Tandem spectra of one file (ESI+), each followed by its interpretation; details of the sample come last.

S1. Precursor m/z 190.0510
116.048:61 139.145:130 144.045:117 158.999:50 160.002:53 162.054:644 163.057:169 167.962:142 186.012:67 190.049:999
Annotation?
Likely Kynurenic acid, O=C(O)c1cc(=O)c2ccccc2[nH]1 (C10H7NO3, [M+H]+). A better scan would help confirm this. (p = 0.71). Eluted at 1.4 min.
Candidates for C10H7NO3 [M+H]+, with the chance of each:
  Kynurenic acid, O=C(O)c1cc(=O)c2ccccc2[nH]1, p=0.71
  8-hydroxy-2-quinolinecarboxylic acid, O=C(O)c1ccc2cccc(O)c2n1, p=0.04
  not listed, p=0.25
Annotated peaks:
  144.045 C9H6NO+ (CH2O2 lost)
  162.054 C9H8NO2+ (CO lost)
  190.049 C10H8NO3+ precursor

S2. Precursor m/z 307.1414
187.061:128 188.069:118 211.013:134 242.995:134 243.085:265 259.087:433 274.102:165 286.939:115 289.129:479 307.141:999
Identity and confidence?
Precursor loses H2O to 289.129. Eluted at 1.5 min.

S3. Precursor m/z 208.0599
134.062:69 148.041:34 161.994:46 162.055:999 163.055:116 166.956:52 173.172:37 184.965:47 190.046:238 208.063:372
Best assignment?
Ion C10H10NO4+, likely [M+H]+ of C10H9NO4; structure open. A better scan would help confirm this. (p = 0.89). Eluted at 1.6 min.
Candidates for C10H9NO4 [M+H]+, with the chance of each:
  2-(6-hydroxy-2-oxo-1,3-dihydroindol-3-yl)acetic acid, O=C(O)CC1C(=O)Nc2cc(O)ccc21, p=0.14
  2-(5-hydroxy-2-oxo-1,3-dihydroindol-3-yl)acetic acid, O=C(O)CC1C(=O)Nc2ccc(O)cc21 (in silico), p=0.05
  not listed, p=0.81
Annotated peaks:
  162.055 C9H8NO2+ (CH2O2 lost)
  208.063 C10H10NO4+ precursor

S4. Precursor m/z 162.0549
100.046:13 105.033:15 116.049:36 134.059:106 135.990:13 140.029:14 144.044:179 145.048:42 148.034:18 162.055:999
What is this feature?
Ion C9H8NO2+, likely [M+H]+ of C9H7NO2; structure open. A better scan would help confirm this. (p = 0.81). Eluted at 1.6 min.
Candidates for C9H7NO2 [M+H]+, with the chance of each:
  7-hydroxy-1H-quinolin-2-one, O=c1ccc2ccc(O)cc2[nH]1, p=0.11
  1,7-dihydroquinoline-2,8-dione, O=C1CC=Cc2ccc(=O)[nH]c21, p=0.09
  quinoline-2,6-diol, Oc1ccc2nc(O)ccc2c1, p=0.07
  not listed, p=0.73
Annotated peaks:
  105.033 C7H5O+ (C2H3NO lost)
  116.049 C8H6N+ (CH2O2 lost)
  144.044 C9H6NO+ (H2O lost)
  162.055 C9H8NO2+ precursor

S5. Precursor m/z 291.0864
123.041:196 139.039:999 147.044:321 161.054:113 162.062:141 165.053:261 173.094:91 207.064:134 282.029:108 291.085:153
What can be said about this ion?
[M+H]+ of C15H14O6; a weak lead is epicatechin, Oc1cc(O)c2c(c1)OC(c1ccc(O)c(O)c1)C(O)C2 or something close to it. (p = 0.56). Eluted at 1.7 min.
Candidates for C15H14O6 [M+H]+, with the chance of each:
  epicatechin, Oc1cc(O)c2c(c1)OC(c1ccc(O)c(O)c1)C(O)C2, p=0.26
  3`,4,4`,5,7-Pentahydroxyflavan, Oc1cc(O)c2c(c1)OC(c1ccc(O)c(O)c1)CC2O, p=0.04
  2-(3,4-dihydroxyphenyl)-3,4-dihydro-2H-chromene-3,6,7-triol, Oc1ccc(C2Oc3cc(O)c(O)cc3CC2O)cc1O, p=0.03
  not listed, p=0.67
Annotated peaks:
  139.039 C7H7O3+ (C8H8O3 lost)
  147.044 C9H7O2+ (C6H8O4 lost)
  207.064 C11H11O4+ (C4H4O2 lost)
  291.085 C15H15O6+ precursor

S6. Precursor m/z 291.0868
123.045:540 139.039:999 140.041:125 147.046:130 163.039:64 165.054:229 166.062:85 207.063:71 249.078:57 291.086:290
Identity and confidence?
[M+H]+ of C15H14O6; probably epicatechin, Oc1cc(O)c2c(c1)OC(c1ccc(O)c(O)c1)C(O)C2 or a near isomer. (p = 0.82). Eluted at 1.7 min.
Candidates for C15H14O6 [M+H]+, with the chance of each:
  epicatechin, Oc1cc(O)c2c(c1)OC(c1ccc(O)c(O)c1)C(O)C2, p=0.49
  not listed, p=0.51
Annotated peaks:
  123.045 C7H7O2+ (C8H8O4 lost)
  139.039 C7H7O3+ (C8H8O3 lost)
  163.039 C9H7O3+ (C6H8O3 lost)
  165.054 C9H9O3+ (C6H6O3 lost)
  249.078 C13H13O5+ (C2H2O lost)
  291.086 C15H15O6+ precursor

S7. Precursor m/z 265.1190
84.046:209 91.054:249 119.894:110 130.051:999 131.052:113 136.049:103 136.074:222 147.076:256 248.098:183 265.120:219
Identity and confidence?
Tentatively Phenylacetylglutamine, NC(=O)CCC(NC(=O)Cc1ccccc1)C(=O)O (C13H16N2O4, [M+H]+). (p = 0.56). Eluted at 1.7 min.
Candidates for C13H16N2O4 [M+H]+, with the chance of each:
  Phenylacetylglutamine, NC(=O)CCC(NC(=O)Cc1ccccc1)C(=O)O, p=0.56
  not listed, p=0.44
Annotated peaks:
  91.054 C7H7+ (C6H10N2O4 lost)
  130.051 C5H8NO3+ (C8H9NO lost)
  147.076 C5H11N2O3+ (C8H6O lost)
  265.120 C13H17N2O4+ precursor

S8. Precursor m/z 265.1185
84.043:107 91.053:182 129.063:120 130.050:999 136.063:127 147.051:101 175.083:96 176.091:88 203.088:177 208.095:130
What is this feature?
Tentatively Phenylacetylglutamine, NC(=O)CCC(NC(=O)Cc1ccccc1)C(=O)O (C13H16N2O4, [M+H]+). (p = 0.56). Eluted at 1.8 min.
Candidates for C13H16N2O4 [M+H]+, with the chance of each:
  Phenylacetylglutamine, NC(=O)CCC(NC(=O)Cc1ccccc1)C(=O)O, p=0.56
  not listed, p=0.44
Annotated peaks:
  91.053 C7H7+ (C6H10N2O4 lost)
  130.050 C5H8NO3+ (C8H9NO lost)
  176.091 C7H14NO4+ (C6H3N lost)

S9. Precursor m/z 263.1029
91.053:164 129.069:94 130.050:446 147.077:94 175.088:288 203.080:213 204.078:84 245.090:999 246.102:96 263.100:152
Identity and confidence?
Ion C13H15N2O4+, likely [M+H]+ of C13H14N2O4; structure open. Eluted at 1.8 min.

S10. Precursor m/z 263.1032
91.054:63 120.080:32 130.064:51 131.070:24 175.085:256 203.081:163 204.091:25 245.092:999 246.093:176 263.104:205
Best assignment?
[M+H]+ of C13H14N2O4; a weak lead is O=C(O)CC1NC(=O)C(Cc2ccccc2)NC1=O or something close to it. Likely class: Carboxylic acids and derivatives. (p = 0.64). Eluted at 1.8 min.
Candidates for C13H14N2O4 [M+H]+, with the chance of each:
  O=C(O)CC1NC(=O)C(Cc2ccccc2)NC1=O, p=0.64
  not listed, p=0.36
Annotated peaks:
  91.054 C7H7+ (C6H8N2O4 lost)
  203.081 C11H11N2O2+ (C2H4O2 lost)
  245.092 C13H13N2O3+ (H2O lost)
  263.104 C13H15N2O4+ precursor

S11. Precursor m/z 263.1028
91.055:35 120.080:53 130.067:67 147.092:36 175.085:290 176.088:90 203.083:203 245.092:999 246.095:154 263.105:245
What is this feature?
[M+H]+ of C13H14N2O4; a weak lead is O=C(O)CC1NC(=O)C(Cc2ccccc2)NC1=O or something close to it. Likely class: Carboxylic acids and derivatives. (p = 0.62). Eluted at 1.8 min.
Candidates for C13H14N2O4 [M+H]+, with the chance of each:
  O=C(O)CC1NC(=O)C(Cc2ccccc2)NC1=O, p=0.62
  not listed, p=0.38
Annotated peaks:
  120.080 C8H10N+ (C5H5NO4 lost)
  203.083 C11H11N2O2+ (C2H4O2 lost)
  245.092 C13H13N2O3+ (H2O lost)
  263.105 C13H15N2O4+ precursor

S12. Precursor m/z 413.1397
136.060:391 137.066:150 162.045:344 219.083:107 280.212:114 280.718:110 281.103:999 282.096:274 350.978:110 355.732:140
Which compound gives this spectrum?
[M+H]+ of C15H20N6O8; probably N6-Threonylcarbamoyladenosine, CC(O)C(NC(=O)Nc1ncnc2c1ncn2C1OC(CO)C(O)C1O)C(=O)O or a near isomer. (p = 0.74). Eluted at 1.9 min.
Candidates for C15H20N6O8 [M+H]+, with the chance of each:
  N6-Threonylcarbamoyladenosine, CC(O)C(NC(=O)Nc1ncnc2c1ncn2C1OC(CO)C(O)C1O)C(=O)O, p=0.45
  not listed, p=0.55
Annotated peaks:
  136.060 C4H10NO4+

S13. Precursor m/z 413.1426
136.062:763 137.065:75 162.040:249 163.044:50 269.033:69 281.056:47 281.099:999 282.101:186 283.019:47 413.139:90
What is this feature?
Likely N6-Threonylcarbamoyladenosine, CC(O)C(NC(=O)Nc1ncnc2c1ncn2C1OC(CO)C(O)C1O)C(=O)O (C15H20N6O8, [M+H]+). Likely class: Purine nucleosides. (p = 0.79). Eluted at 1.9 min.
Candidates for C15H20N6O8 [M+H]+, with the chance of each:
  N6-Threonylcarbamoyladenosine, CC(O)C(NC(=O)Nc1ncnc2c1ncn2C1OC(CO)C(O)C1O)C(=O)O, p=0.79
  CC(O)C(NC(=O)N(c1ncnc2nc[nH]c12)C1OC(CO)C(O)C1O)C(=O)O, p=0.06
  not listed, p=0.15
Annotated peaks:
  136.062 C5H6N5+ protonated adenine
  281.099 C10H13N6O4+ (C5H8O4 lost)
  413.139 C15H21N6O8+ precursor

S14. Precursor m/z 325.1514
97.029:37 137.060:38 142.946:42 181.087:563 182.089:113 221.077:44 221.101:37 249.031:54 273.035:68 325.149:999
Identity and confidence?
Ion formula probably C14H21N4O5+. A better scan would help confirm this. (p = 0.80). Eluted at 2.0 min.
Annotated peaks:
  97.029 C5H5O2+
  137.060 C8H9O2+ (C6H12N4O3 lost)
  181.087 C10H13O3+ (C4H8N4O2 lost)
  325.149 C14H21N4O5+ precursor

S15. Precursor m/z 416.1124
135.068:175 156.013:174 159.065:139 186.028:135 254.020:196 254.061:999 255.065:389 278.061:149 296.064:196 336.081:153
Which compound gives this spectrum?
Likely Cc1cc(NS(=O)(=O)c2ccc(NC3OC(CO)C(O)C(O)C3O)cc2)no1 (C16H21N3O8S, [M+H]+). (p = 0.73). Eluted at 2.0 min.
Candidates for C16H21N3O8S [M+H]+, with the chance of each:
  Cc1cc(NS(=O)(=O)c2ccc(NC3OC(CO)C(O)C(O)C3O)cc2)no1, p=0.73
  not listed, p=0.27
Annotated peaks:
  156.013 C2H6NO7+
  159.065 C7H11O4+
  254.061 C10H12N3O3S+ (C6H10O5 lost)
  336.081 C14H14N3O7+ (C2H8OS lost)

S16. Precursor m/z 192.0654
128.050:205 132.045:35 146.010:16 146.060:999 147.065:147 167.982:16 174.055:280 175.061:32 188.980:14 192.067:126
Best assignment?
Likely (2-oxo-2,3-dihydro-1H-indol-3-yl)acetic acid, O=C(O)CC1C(O)=Nc2ccccc21 (C10H9NO3, [M+H]+). Likely class: Indoles and derivatives. (p = 0.78). Eluted at 2.2 min.
Candidates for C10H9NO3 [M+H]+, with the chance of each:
  (2-oxo-2,3-dihydro-1H-indol-3-yl)acetic acid, O=C(O)CC1C(O)=Nc2ccccc21, p=0.78
  4-hydroxy-1,2-dihydroquinoline-2-carboxylic acid, O=C(O)C1C=C(O)c2ccccc2N1, p=0.03
  not listed, p=0.19
Annotated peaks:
  128.050 C9H6N+ (CH2O2 + H2O lost)
  146.060 C9H8NO+ (CH2O2 lost)
  174.055 C10H8NO2+ (H2O lost)
  192.067 C10H10NO3+ precursor

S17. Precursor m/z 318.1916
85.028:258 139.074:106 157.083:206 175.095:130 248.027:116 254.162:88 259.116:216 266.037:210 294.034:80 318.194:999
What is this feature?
The ion is C15H28NO6+. A better scan would help confirm this. Eluted at 2.2 min.

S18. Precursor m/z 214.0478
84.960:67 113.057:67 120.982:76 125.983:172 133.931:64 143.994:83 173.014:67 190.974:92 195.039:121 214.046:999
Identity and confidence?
Ion formula probably C10H9NNaO3+. This ion alone may not settle the call. Eluted at 2.2 min.

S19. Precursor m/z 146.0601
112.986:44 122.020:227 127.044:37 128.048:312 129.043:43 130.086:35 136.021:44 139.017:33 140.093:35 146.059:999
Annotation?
The ion is C9H8NO+. Eluted at 2.2 min.

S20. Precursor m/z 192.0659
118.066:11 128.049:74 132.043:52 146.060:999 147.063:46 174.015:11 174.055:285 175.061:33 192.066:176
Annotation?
Likely (2-oxo-2,3-dihydro-1H-indol-3-yl)acetic acid, O=C(O)CC1C(O)=Nc2ccccc21 (C10H9NO3, [M+H]+). (p = 0.78). Eluted at 2.2 min.
Candidates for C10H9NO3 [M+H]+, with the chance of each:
  (2-oxo-2,3-dihydro-1H-indol-3-yl)acetic acid, O=C(O)CC1C(O)=Nc2ccccc21, p=0.78
  4-hydroxy-1,2-dihydroquinoline-2-carboxylic acid, O=C(O)C1C=C(O)c2ccccc2N1, p=0.03
  not listed, p=0.19
Annotated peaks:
  128.049 C9H6N+ (CH2O2 + H2O lost)
  146.060 C9H8NO+ (CH2O2 lost)
  174.055 C10H8NO2+ (H2O lost)
  192.066 C10H10NO3+ precursor

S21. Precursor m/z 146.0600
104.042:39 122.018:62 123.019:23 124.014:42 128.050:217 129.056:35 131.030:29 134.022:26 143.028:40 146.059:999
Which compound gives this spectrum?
The ion is C9H8NO+. Eluted at 2.2 min.

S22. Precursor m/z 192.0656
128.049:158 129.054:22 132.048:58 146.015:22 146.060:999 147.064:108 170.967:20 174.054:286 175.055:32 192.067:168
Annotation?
Likely (2-oxo-2,3-dihydro-1H-indol-3-yl)acetic acid, O=C(O)CC1C(O)=Nc2ccccc21 (C10H9NO3, [M+H]+). (p = 0.78). Eluted at 2.2 min.
Candidates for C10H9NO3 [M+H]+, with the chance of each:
  (2-oxo-2,3-dihydro-1H-indol-3-yl)acetic acid, O=C(O)CC1C(O)=Nc2ccccc21, p=0.78
  4-hydroxy-1,2-dihydroquinoline-2-carboxylic acid, O=C(O)C1C=C(O)c2ccccc2N1, p=0.03
  not listed, p=0.19
Annotated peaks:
  128.049 C9H6N+ (CH2O2 + H2O lost)
  146.060 C9H8NO+ (CH2O2 lost)
  174.054 C10H8NO2+ (H2O lost)
  192.067 C10H10NO3+ precursor

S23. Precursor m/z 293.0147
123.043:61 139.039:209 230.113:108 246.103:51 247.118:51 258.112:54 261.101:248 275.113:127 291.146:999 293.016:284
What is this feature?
Ion formula probably C9H10N4NaO2S2+. A better scan would help confirm this. Some main peaks are unassigned, so the spectrum may be mixed. Eluted at 2.2 min.

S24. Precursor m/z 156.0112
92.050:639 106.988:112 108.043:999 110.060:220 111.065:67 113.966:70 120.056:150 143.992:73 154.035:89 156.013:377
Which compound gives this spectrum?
Ion formula probably C6H6NO2S+. A better scan would help confirm this. Some main peaks are unassigned, so the spectrum may be mixed. Eluted at 2.2 min.

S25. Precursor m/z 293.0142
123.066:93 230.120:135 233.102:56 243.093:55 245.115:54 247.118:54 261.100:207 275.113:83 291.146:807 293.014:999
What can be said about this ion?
Ion formula probably C9H10N4NaO2S2+. A better scan would help confirm this. Eluted at 2.2 min.

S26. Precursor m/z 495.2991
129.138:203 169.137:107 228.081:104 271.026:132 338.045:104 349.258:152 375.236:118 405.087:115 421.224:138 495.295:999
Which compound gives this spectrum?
The ion is C28H39N4O4+. A better scan would help confirm this. Eluted at 2.3 min.

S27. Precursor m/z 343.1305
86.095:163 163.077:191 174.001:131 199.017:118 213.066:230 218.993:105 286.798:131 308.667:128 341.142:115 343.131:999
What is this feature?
Ion formula probably C18H19N2O5+. A better scan would help confirm this. Eluted at 2.3 min.

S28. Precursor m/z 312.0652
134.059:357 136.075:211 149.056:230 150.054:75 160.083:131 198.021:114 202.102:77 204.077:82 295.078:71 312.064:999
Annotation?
Ion C12H14N3O5S+, likely [M+H]+ of C12H13N3O5S; structure open. (p = 0.85). Eluted at 2.3 min.
Candidates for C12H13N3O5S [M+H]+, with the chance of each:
  N4-acetyl-5-hydroxysulfamethoxazole*, CC(=O)Nc1ccc(S(=O)(=O)Nc2cc(CO)on2)cc1, p=0.35
  COc1cc(NS(=O)(=O)c2ccc(NC(C)=O)cc2)no1 (in silico), p=0.09
  N-[4-(3,5-dioxopiperazin-1-yl)sulfonylphenyl]acetamide, CC(=O)Nc1ccc(S(=O)(=O)N2CC(=O)NC(=O)C2)cc1, p=0.04
  not listed, p=0.52
Annotated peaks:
  134.059 C8H8NO+ (C4H6N2O4S lost)
  136.075 C8H10NO+ (C4H4N2O4S lost)
  149.056 C4H9N2O4+ (C8H5NOS lost)
  198.021 C8H8NO3S+ (C4H6N2O2 lost)
  204.077 C10H10N3O2+ (C2H4O3S lost)
  312.064 C12H14N3O5S+ precursor

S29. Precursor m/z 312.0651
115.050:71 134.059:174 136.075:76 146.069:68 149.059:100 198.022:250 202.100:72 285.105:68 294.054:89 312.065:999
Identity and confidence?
Ion C12H14N3O5S+, likely [M+H]+ of C12H13N3O5S; structure open. (p = 0.77). Eluted at 2.3 min.
Candidates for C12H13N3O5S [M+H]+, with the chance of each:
  N4-acetyl-5-hydroxysulfamethoxazole*, CC(=O)Nc1ccc(S(=O)(=O)Nc2cc(CO)on2)cc1, p=0.30
  COc1cc(NS(=O)(=O)c2ccc(NC(C)=O)cc2)no1 (in silico), p=0.10
  N-[4-(3,5-dioxopiperazin-1-yl)sulfonylphenyl]acetamide, CC(=O)Nc1ccc(S(=O)(=O)N2CC(=O)NC(=O)C2)cc1, p=0.05
  not listed, p=0.55
Annotated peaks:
  115.050 C4H7N2O2+ (C8H7NO3S lost)
  136.075 C8H10NO+ (C4H4N2O4S lost)
  149.059 C9H9O2+ (C3H5N3O3S lost)
  198.022 C8H8NO3S+ (C4H6N2O2 lost)
  294.054 C12H12N3O4S+ (H2O lost)
  312.065 C12H14N3O5S+ precursor

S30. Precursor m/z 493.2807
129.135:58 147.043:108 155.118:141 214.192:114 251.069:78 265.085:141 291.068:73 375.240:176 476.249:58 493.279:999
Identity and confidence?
Ion C28H37N4O4+, likely [M+H]+ of C28H36N4O4; structure open. A better scan would help confirm this. (p = 0.72). Eluted at 2.3 min.
Candidates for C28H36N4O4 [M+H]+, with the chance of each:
  O=C1C2c3cc(ccc3OC2c2ccc(O)cc2)C2CC(O)=NCCCN1CCCCNCCCN2, p=0.20
  O=C1CC2NCCCNCCCCN(CCCN1)C(=O)C=Cc1ccc(O)c(c1)Oc1ccc2cc1, p=0.11
  O=C1CC2NCCCNCCCCN(CCCN1)C(=O)C1c3c(cccc32)OC1c1ccc(O)cc1, p=0.10
  not listed, p=0.59
Annotated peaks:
  155.118 C8H15N2O+
  214.192 C11H24N3O+
  291.068 C18H11O4+
  375.240 C20H31N4O3+ (C8H6O lost)
  493.279 C28H37N4O4+ precursor

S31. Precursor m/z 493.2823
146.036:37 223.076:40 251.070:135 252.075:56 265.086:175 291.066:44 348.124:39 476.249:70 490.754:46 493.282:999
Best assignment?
Ion C28H37N4O4+, likely [M+H]+ of C28H36N4O4; structure open. A better scan would help confirm this. (p = 0.84). Eluted at 2.4 min.
Candidates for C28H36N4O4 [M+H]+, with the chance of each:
  O=C1C2c3cc(ccc3OC2c2ccc(O)cc2)C2CC(O)=NCCCN1CCCCNCCCN2, p=0.22
  O=C1CC2NCCCNCCCCN(CCCN1)C(=O)C=Cc1ccc(O)c(c1)Oc1ccc2cc1, p=0.12
  O=C1CC2NCCCNCCCCN(CCCN1)C(=O)C1c3c(cccc32)OC1c1ccc(O)cc1, p=0.12
  not listed, p=0.54
Annotated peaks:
  223.076 C15H11O2+
  251.070 C16H11O3+
  265.086 C17H13O3+
  291.066 C18H11O4+
  348.124 C21H18NO4+ (C7H19N3 lost)
  493.282 C28H37N4O4+ precursor

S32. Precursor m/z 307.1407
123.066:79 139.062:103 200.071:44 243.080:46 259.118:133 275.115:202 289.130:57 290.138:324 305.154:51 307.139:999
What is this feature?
Tentative formulas, best first: C14H19N4O4+, score 0.37. Precursor loses H2O to 289.130, CH4O to 275.115. Eluted at 2.4 min.

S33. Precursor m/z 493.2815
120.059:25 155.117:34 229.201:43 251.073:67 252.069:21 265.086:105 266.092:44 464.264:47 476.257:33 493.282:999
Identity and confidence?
[M+H]+ of C28H36N4O4; a weak lead is O=C1C2c3cc(ccc3OC2c2ccc(O)cc2)C2CC(O)=NCCCN1CCCCNCCCN2 or something close to it. A better scan would help confirm this. (p = 0.51). Eluted at 2.4 min.
Candidates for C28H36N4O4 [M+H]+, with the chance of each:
  O=C1C2c3cc(ccc3OC2c2ccc(O)cc2)C2CC(O)=NCCCN1CCCCNCCCN2, p=0.38
  O=C1CC2NCCCNCCCCN(CCCN1)C(=O)C1c3c(cccc32)OC1c1ccc(O)cc1, p=0.11
  O=C1CC2NCCCNCCCCN(CCCN1)C(=O)C=Cc1ccc(O)c(c1)Oc1ccc2cc1, p=0.05
  not listed, p=0.46
Annotated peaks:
  155.117 C8H15N2O+
  265.086 C17H13O3+
  476.257 C28H34N3O4+ (NH3 lost)
  493.282 C28H37N4O4+ precursor

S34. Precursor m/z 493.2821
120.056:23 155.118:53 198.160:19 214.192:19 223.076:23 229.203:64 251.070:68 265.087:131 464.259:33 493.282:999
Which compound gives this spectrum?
[M+H]+ of C28H36N4O4; a weak lead is O=C1CC2NCCCNCCCCN(CCCN1)C(=O)C1c3c(cccc32)OC1c1ccc(O)cc1 or something close to it. (p = 0.51). Eluted at 2.5 min.
Candidates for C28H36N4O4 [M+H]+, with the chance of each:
  O=C1C2c3cc(ccc3OC2c2ccc(O)cc2)C2CC(O)=NCCCN1CCCCNCCCN2, p=0.27
  O=C1CC2NCCCNCCCCN(CCCN1)C(=O)C=Cc1ccc(O)c(c1)Oc1ccc2cc1, p=0.15
  O=C1CC2NCCCNCCCCN(CCCN1)C(=O)C1c3c(cccc32)OC1c1ccc(O)cc1, p=0.14
  not listed, p=0.44
Annotated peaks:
  120.056 C6H6N3+
  155.118 C8H15N2O+
  198.160 C10H20N3O+
  214.192 C11H24N3O+
  223.076 C15H11O2+
  229.203 C11H25N4O+
  251.070 C16H11O3+
  265.087 C17H13O3+
  493.282 C28H37N4O4+ precursor

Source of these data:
Sample origin: Homo sapiens
Acquired on: impact
Sample: extract: ethanol-water (9:1); time: day 0; method: C18 reverse phase, ESI positive, Maxis Impact HD; material: feces; clinical group: healthy
Project: Malawi Legume Study
